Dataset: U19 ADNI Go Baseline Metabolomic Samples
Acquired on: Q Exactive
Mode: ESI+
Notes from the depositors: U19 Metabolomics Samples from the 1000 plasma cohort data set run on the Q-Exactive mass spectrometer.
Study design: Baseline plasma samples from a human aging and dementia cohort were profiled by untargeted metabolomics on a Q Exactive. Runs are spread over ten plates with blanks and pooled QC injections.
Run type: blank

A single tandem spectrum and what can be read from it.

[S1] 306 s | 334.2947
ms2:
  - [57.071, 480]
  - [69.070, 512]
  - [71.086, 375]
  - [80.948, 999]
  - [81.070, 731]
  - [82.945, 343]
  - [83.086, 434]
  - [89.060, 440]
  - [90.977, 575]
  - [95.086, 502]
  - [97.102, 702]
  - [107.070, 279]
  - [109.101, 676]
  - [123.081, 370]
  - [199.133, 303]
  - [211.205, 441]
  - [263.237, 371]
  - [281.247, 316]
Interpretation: Likely formula C18H36O4 ([M+NH4]+, ion C18H40NO4+).
Ranked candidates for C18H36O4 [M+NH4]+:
  6,7-dihydroxyoctadecanoic acid, CCCCCCCCCCCC(O)C(O)CCCCC(=O)O: 0.10
  8,9-dihydroxyoctadecanoic acid, CCCCCCCCCC(O)C(O)CCCCCCC(=O)O: 0.04
  5,6-dihydroxy stearic acid, CCCCCCCCCCCCC(O)C(O)CCCC(=O)O: 0.04
  7,8-dihydroxy stearic acid, CCCCCCCCCCC(O)C(O)CCCCCC(=O)O: 0.03
  none of these: 0.79
Assigned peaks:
  57.071 C4H9+
  69.070 C5H9+
  71.086 C5H11+
  81.070 C6H9+
  83.086 C6H11+
  95.086 C7H11+
  97.102 C7H13+
  107.070 C4H11O3+
  109.101 C8H13+
  123.081 C8H11O+
  263.237 C18H31O+ (loss of H9NO3)
  281.247 C18H33O2+ (loss of 2 H2O + NH3)
